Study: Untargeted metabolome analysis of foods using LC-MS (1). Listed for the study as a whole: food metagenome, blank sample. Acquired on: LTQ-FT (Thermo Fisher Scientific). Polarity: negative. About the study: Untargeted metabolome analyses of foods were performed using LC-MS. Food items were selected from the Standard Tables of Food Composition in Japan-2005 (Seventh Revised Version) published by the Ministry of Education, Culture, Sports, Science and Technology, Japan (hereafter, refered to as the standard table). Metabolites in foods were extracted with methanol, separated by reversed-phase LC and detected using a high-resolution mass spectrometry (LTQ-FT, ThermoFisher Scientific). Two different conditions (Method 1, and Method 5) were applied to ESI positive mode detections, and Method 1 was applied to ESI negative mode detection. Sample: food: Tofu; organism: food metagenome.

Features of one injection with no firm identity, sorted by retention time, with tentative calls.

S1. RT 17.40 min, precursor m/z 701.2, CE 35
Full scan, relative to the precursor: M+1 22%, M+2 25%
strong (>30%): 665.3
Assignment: Best ion formula, uncertain: C24H42ClO21-. This ion alone may not settle the call.

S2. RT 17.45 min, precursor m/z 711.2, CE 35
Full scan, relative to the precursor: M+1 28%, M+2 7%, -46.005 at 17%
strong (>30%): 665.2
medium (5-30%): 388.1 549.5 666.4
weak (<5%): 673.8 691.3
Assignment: Best ion formula, uncertain: C25H43O23-. This ion alone may not settle the call.

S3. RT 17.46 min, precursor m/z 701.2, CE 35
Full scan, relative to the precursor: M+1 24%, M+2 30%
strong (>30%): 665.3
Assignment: Best ion formula, uncertain: C24H42ClO21-. This ion alone may not settle the call.

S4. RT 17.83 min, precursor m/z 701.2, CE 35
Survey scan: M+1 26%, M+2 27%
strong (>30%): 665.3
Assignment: Best ion formula, uncertain: C24H42ClO21-. This ion alone may not settle the call.

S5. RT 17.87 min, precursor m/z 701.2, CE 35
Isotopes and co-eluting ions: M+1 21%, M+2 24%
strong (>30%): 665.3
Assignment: Best ion formula, uncertain: C24H42ClO21-. This ion alone may not settle the call.

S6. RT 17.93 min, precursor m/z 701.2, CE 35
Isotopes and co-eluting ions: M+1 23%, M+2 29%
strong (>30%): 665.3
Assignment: Best ion formula, uncertain: C24H42ClO21-. This ion alone may not settle the call.

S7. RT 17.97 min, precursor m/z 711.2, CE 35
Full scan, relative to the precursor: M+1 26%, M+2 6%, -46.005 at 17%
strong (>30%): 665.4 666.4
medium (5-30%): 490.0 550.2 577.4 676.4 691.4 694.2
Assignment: Best ion formula, uncertain: C25H43O23-. This ion alone may not settle the call.

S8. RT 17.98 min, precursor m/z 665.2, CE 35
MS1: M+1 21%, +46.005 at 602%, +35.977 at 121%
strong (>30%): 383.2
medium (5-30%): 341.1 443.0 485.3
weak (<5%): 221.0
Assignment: Best ion formula, uncertain: C24H41O21-. A better scan would help confirm this. (p = 0.83)

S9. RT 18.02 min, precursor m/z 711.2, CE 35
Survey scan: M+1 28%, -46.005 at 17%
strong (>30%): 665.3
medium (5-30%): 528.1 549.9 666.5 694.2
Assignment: Best ion formula, uncertain: C25H43O23-. This ion alone may not settle the call.

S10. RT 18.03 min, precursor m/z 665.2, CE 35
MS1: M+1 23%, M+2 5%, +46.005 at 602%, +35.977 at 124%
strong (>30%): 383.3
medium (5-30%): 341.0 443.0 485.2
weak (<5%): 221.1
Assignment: Best ion formula, uncertain: C24H41O21-. A better scan would help confirm this.

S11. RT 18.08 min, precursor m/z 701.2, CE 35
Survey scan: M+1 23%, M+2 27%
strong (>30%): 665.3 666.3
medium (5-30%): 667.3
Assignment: Best ion formula, uncertain: C24H42ClO21-. This ion alone may not settle the call.

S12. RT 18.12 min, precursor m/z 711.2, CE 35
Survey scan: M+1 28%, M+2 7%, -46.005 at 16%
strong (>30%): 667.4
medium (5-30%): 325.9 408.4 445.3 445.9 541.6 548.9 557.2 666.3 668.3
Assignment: Best ion formula, uncertain: C25H43O23-. This ion alone may not settle the call.

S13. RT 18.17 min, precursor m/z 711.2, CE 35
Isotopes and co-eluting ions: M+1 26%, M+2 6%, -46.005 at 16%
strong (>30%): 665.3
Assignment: Best ion formula, uncertain: C25H43O23-. This ion alone may not settle the call.

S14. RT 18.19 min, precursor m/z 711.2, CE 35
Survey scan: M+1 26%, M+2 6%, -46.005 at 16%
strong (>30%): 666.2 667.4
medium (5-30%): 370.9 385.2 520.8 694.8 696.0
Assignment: Best ion formula, uncertain: C25H43O23-. This ion alone may not settle the call.

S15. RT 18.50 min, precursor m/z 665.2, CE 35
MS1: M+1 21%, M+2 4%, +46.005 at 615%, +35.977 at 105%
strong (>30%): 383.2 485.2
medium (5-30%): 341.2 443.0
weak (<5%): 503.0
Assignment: Best ion formula, uncertain: C24H41O21-. (p = 0.61)

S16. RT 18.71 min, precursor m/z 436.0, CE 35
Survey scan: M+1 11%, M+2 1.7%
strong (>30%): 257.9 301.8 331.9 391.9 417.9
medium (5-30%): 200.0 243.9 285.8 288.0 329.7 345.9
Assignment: Likely inorganic or metal-containing ion. (p = 0.65)

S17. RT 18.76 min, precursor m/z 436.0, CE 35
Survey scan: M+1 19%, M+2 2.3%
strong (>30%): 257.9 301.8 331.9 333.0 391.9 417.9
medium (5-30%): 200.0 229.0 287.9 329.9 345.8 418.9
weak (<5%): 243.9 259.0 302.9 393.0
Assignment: Likely inorganic or metal-containing ion. (p = 0.65)

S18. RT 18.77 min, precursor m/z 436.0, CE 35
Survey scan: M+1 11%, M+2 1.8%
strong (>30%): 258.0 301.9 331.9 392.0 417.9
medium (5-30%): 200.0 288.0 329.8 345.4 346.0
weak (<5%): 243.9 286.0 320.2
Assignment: Likely inorganic or metal-containing ion. (p = 0.65)

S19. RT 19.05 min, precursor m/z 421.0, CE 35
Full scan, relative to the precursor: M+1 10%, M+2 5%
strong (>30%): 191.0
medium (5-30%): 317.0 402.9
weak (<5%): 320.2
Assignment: Likely inorganic or metal-containing ion. (p = 0.65)
